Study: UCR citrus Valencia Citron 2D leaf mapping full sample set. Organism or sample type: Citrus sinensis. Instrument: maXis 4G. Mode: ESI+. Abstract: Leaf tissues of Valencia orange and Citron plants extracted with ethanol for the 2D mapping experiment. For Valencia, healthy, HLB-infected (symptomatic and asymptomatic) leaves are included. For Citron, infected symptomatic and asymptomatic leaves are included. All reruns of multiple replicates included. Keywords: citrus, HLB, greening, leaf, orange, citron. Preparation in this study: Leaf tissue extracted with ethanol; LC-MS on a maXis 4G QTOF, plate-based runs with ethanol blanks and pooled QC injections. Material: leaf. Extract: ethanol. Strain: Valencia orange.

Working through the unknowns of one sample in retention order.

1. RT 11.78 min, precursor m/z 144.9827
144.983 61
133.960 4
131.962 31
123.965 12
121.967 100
Likely inorganic or metal-containing ion.

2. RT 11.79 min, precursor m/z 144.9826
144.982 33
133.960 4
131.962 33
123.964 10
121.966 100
Likely inorganic or metal-containing ion.

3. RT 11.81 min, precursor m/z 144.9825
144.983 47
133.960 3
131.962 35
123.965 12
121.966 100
Likely inorganic or metal-containing ion.

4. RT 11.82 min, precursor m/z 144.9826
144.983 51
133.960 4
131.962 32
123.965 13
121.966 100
Likely inorganic or metal-containing ion.

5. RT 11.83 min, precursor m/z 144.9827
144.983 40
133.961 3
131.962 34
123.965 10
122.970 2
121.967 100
Likely inorganic or metal-containing ion.

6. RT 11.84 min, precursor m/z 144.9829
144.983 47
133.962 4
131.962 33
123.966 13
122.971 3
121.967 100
Likely inorganic or metal-containing ion.

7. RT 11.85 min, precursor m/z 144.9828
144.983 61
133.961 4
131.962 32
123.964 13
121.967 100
Likely inorganic or metal-containing ion.

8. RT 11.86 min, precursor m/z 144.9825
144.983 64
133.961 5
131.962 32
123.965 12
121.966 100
Likely inorganic or metal-containing ion.

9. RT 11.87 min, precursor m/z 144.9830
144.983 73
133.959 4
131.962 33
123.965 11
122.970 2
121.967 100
Likely inorganic or metal-containing ion.

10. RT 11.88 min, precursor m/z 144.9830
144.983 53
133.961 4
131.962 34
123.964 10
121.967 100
Likely inorganic or metal-containing ion.

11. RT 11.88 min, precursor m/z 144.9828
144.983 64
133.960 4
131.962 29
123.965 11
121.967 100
Likely inorganic or metal-containing ion.

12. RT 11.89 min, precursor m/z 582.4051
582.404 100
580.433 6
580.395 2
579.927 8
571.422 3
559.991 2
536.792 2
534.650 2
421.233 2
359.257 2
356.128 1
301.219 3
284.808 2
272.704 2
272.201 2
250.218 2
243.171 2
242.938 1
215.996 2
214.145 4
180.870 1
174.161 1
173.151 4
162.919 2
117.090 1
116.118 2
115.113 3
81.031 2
No annotation.

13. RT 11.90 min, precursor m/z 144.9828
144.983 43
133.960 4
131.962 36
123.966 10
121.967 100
Likely inorganic or metal-containing ion.

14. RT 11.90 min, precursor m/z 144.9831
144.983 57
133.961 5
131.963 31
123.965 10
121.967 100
Likely inorganic or metal-containing ion.

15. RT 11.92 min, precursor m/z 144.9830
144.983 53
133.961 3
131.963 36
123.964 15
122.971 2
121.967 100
Likely inorganic or metal-containing ion.

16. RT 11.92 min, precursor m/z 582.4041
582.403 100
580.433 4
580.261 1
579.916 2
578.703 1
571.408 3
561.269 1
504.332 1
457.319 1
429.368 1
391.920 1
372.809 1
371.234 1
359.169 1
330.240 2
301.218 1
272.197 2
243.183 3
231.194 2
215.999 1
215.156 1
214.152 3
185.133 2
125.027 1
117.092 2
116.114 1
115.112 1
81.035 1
No confident match or formula.

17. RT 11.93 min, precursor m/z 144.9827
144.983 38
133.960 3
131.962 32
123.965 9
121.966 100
Likely inorganic or metal-containing ion.

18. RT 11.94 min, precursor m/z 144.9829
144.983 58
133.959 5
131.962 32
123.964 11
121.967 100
Likely inorganic or metal-containing ion.

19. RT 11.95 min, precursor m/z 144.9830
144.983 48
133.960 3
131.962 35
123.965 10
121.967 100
Likely inorganic or metal-containing ion.
